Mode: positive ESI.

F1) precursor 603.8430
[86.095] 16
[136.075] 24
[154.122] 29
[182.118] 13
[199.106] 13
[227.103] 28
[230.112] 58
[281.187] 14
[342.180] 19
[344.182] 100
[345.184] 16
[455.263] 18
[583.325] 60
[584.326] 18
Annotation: Small ions: 154.122 C9H16NO+, 86.095 C5H12N+. RT 3.4 min.

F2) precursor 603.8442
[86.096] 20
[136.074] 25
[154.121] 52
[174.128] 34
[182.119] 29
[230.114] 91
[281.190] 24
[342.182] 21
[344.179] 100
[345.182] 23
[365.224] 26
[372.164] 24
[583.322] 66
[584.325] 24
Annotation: Small ions: 174.128 C12H16N+, 86.096 C5H12N+. RT 3.4 min.

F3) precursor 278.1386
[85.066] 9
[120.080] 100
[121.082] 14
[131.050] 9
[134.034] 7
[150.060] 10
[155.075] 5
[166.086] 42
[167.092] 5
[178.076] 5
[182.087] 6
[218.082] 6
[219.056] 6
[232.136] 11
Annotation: C15H20NO4+; most likely C15H19NO4 as [M+H]+. No structure assigned. This scan alone may not settle the call. RT 3.4 min.
Peak assignments: 166.086 C9H12NO2+; 120.080 C8H10N+

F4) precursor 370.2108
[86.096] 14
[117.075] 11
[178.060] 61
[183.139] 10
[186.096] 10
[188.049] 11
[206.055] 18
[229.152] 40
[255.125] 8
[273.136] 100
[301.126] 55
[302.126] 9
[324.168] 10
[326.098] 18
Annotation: Neutral losses: C2H6O to 324.168. Small ions: 86.096 C5H12N+. RT 3.4 min.

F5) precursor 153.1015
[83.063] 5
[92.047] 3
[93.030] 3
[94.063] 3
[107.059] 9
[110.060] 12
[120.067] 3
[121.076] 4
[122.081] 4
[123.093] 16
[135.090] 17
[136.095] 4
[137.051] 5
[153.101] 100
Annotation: C8H13N2O+; most likely C8H12N2O as [M+H]+. No structure assigned. Class: Diazines. This scan alone may not settle the call. RT 3.4 min.
Structure candidates for C8H12N2O [M+H]+, most likely first: 2-(3,6-dimethylpyrazin-2-yl)ethanol, Cc1cnc(C)c(CCO)n1: 18%; Cc1cnc(CCO)c(C)n1 (in silico): 5%; 2-(5,6-dimethylpyrazin-2-yl)ethanol, Cc1ncc(CCO)nc1C: 3%; something else: 74%
Peak assignments: 153.101 C8H13N2O+ precursor; 135.090 C8H11N2+ (H2O lost); 121.076 C7H9N2+ (CH4O lost); 120.067 C7H8N2+•; 110.060 C6H8NO+ (C2H5N lost); 107.059 C6H7N2+ (C2H6O lost)

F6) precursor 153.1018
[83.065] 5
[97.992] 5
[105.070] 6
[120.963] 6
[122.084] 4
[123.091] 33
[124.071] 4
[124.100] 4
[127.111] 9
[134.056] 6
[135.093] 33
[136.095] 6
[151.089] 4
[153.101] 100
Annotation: C8H13N2O+; most likely C8H12N2O as [M+H]+. No structure assigned. RT 3.5 min.

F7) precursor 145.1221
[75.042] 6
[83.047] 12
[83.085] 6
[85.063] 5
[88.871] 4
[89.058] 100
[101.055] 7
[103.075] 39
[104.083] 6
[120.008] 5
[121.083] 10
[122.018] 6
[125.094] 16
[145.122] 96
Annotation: C8H17O2+; most likely C8H16O2 as [M+H]+. No structure assigned. This scan alone may not settle the call. RT 3.5 min.
Structure candidates for C8H16O2 [M+H]+, most likely first: octanoate, CCCCCCCC(=O)O: 30%; Hexyl acetate, CCCCCCOC(C)=O: 12%; Methyl heptanoate, CCCCCCC(=O)OC: 10%; something else: 48%
Peak assignments: 145.122 C8H17O2+ precursor; 103.075 C5H11O2+ (C3H6 lost); 83.085 C6H11+ (C2H6O2 lost)

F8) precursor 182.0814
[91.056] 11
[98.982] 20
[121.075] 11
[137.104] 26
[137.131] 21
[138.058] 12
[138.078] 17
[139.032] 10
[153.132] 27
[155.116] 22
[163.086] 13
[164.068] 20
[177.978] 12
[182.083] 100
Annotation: Small ions: 121.075 C7H9N2+. RT 3.5 min.

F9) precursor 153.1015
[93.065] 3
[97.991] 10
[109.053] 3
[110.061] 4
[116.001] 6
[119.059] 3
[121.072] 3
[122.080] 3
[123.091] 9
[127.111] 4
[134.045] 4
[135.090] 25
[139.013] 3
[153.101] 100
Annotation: C8H13N2O+; most likely C8H12N2O as [M+H]+. No structure assigned. RT 3.5 min.

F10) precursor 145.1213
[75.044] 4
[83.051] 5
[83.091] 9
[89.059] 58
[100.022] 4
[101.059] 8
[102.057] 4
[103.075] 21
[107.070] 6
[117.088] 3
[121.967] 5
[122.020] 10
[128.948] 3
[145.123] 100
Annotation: Neutral losses: C4H8 to 89.059. Small ions: 103.075 C5H11O2+, 89.059 C4H9O2+, 75.044 C3H7O2+. Candidate ion formulas, none certain: C8H17O2+ (38% of fragment height). RT 3.5 min.

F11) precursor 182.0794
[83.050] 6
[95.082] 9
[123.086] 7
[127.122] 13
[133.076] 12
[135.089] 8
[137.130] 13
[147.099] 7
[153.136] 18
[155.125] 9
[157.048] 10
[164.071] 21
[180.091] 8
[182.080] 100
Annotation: No annotation. RT 3.5 min.

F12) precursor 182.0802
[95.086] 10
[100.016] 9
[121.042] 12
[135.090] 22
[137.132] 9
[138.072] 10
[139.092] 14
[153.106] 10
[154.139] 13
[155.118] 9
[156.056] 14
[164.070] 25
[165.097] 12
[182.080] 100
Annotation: Tentatively Styramate, NC(=O)OCC(O)c1ccccc1 (C9H11NO3, [M+H]+). RT 3.5 min.

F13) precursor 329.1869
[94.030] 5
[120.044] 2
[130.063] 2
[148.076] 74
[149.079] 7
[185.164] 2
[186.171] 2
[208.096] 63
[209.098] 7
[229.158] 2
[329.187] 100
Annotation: Ion formula probably C19H25N2O3+. RT 3.5 min.
Peak assignments: 329.187 C19H25N2O3+ precursor; 208.096 C11H14NO3+; 148.076 C9H10NO+

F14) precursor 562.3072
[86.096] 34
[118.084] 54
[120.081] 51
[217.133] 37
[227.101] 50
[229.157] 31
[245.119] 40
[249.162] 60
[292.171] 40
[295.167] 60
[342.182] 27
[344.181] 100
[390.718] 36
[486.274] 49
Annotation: Small ions: 120.081 C8H10N+, 86.096 C5H12N+. RT 3.5 min.

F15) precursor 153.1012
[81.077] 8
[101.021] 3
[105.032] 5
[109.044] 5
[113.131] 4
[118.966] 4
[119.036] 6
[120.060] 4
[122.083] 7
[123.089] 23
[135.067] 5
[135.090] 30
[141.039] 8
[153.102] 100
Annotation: Ion formula C8H13N2O+; adduct and structure open. This scan alone may not settle the call. RT 3.5 min.

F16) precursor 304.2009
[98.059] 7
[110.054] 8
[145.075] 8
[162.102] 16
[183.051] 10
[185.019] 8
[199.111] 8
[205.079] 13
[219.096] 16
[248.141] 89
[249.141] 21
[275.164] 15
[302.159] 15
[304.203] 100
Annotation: Small ions: 145.075 C9H9N2+. RT 3.5 min.

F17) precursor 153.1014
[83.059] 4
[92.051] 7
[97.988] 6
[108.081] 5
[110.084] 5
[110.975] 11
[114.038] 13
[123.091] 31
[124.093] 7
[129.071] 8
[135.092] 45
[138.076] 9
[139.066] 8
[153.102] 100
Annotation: C8H13N2O+; most likely C8H12N2O as [M+H]+. No structure assigned. RT 3.6 min.
Structure candidates for C8H12N2O [M+H]+, most likely first: (2,5-dimethyl-6-methylidene-1H-pyrazin-3-yl)methanol, C=C1NC(C)=C(CO)N=C1C: 11%; [6-(dimethylamino)-3-pyridinyl]methanol, CN(C)c1ccc(CO)cn1: 7%; CCc1nc(CO)cnc1C (in silico): 4%; something else: 78%
Peak assignments: 153.102 C8H13N2O+ precursor; 135.092 C8H11N2+ (H2O lost); 123.091 C7H11N2+ (CH2O lost); 108.081 C7H10N+ (CH3NO lost); 83.059 C4H7N2+ (C4H6O lost)

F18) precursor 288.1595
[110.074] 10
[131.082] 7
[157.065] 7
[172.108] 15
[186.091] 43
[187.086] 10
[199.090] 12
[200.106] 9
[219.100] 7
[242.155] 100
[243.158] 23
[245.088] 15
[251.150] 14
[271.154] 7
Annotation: Ion formula C17H22NO3+; adduct and structure open. This scan alone may not settle the call. RT 3.6 min.

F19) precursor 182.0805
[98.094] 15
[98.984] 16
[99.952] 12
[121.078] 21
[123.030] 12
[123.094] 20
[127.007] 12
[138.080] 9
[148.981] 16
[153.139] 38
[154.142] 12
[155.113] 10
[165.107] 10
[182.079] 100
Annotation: Ion formula probably C9H12NO3+. This scan alone may not settle the call. RT 3.6 min.

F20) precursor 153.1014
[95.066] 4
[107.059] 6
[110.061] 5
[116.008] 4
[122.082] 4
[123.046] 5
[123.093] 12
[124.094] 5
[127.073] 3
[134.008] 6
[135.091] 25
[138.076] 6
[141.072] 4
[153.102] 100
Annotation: Ion formula C8H13N2O+; adduct and structure open. This scan alone may not settle the call. RT 3.6 min.

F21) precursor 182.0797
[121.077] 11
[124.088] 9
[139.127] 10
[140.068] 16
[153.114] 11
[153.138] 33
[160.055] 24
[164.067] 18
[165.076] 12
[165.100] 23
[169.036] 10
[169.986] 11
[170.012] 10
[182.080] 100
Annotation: Ion formula probably C9H12NO3+. This scan alone may not settle the call. RT 3.6 min.

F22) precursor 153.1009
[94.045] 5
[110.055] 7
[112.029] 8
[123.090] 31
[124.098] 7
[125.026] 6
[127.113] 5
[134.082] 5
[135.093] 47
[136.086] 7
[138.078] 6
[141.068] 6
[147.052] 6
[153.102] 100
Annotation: Ion formula C8H13N2O+; adduct and structure open. This scan alone may not settle the call. RT 3.6 min.

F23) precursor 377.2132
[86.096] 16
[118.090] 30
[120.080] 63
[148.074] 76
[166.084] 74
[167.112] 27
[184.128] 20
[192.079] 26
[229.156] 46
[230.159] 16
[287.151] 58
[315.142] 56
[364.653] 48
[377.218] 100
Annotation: Small ions: 120.080 C8H10N+, 86.096 C5H12N+. RT 3.6 min.

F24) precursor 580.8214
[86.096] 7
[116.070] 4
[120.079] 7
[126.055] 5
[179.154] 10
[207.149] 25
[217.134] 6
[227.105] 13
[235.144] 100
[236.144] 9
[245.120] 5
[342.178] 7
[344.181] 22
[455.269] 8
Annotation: Small ions: 126.055 C6H8NO2+, 86.096 C5H12N+. RT 3.7 min.

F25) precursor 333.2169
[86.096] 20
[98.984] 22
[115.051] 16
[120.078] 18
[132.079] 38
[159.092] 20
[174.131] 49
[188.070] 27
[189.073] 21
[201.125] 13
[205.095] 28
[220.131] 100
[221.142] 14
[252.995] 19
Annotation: C19H29N2O3+; most likely C19H28N2O3 as [M+H]+. No structure assigned. This scan alone may not settle the call. RT 3.7 min.
Peak assignments: 220.131 C13H18NO2+; 205.095 C11H13N2O2+; 201.125 C14H17O+; 188.070 C11H10NO2+; 132.079 C9H10N+; 86.096 C5H12N+

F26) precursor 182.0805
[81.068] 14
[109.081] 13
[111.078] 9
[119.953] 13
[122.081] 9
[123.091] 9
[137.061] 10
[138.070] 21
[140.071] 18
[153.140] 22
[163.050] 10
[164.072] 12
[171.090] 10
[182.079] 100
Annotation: Ion formula probably C9H12NO3+. May be an in-source fragment. RT 3.7 min.

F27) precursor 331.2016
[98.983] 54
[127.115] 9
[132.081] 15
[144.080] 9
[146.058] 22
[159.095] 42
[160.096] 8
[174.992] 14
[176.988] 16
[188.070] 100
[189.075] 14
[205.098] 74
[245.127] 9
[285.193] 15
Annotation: Ion formula C19H27N2O3+; adduct and structure open. This scan alone may not settle the call. RT 3.7 min.

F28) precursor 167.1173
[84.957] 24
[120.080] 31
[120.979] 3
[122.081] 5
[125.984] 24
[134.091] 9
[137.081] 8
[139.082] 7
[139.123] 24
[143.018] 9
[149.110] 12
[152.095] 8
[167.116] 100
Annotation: C9H15N2O+; most likely C9H14N2O as [M+H]+. No structure assigned. RT 3.7 min.

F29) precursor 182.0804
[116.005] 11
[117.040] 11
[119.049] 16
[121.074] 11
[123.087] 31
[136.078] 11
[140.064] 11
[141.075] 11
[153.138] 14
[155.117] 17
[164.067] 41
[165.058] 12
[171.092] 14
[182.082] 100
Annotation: No confident match or formula. RT 3.8 min.

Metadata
Acquired on: maXis 4G
Sample metadata: run type: blank
Data set: AMG Bloom Attack
